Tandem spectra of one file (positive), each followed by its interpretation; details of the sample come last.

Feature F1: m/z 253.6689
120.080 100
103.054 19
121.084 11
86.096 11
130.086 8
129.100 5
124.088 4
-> Formula: undetermined. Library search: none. Observed at 196 s.

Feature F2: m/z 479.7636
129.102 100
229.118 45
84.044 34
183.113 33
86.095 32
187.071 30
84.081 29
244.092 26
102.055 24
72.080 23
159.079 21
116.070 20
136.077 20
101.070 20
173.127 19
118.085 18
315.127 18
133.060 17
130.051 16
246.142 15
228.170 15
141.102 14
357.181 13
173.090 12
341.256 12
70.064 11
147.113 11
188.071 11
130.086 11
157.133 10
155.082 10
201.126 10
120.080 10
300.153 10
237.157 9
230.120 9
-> Small ions: 147.113 C6H15N2O2+, 141.102 C7H13N2O+, 130.086 C6H12NO2+, 129.102 C6H13N2O+, 120.080 C8H10N+, 116.070 C5H10NO2+, 102.055 C4H8NO2+, 84.081 C5H10N+, 84.044 C4H6NO+, 72.080 C4H10N+, 70.064 C4H8N+. Commonly read as 84.081 (lysine or pipecolate immonium), 84.044 (glutamate or glutamine fragment), though other structures fit. Formula: undetermined. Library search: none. Observed at 197 s.

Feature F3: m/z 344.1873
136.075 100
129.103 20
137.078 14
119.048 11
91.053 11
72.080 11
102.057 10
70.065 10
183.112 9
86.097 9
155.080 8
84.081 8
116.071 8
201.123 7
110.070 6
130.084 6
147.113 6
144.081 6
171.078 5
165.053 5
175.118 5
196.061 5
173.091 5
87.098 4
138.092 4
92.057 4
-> Small ions: 129.103 C6H13N2O+, 116.071 C5H10NO2+, 86.097 C5H12N+, 84.081 C5H10N+, 72.080 C4H10N+, 70.065 C4H8N+. Formula: undetermined. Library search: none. Observed at 177 s.

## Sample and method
Organism or sample type: Acinonyx jubatus
Mass spectrometer: maXis
Study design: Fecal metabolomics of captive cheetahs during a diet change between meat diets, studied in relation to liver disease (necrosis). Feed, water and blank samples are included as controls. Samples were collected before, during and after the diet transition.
This injection: method: C18 positive ESI maXis; material: feces; treatment: diet change to new meat diet; health: healthy; time: Pre-transition
Data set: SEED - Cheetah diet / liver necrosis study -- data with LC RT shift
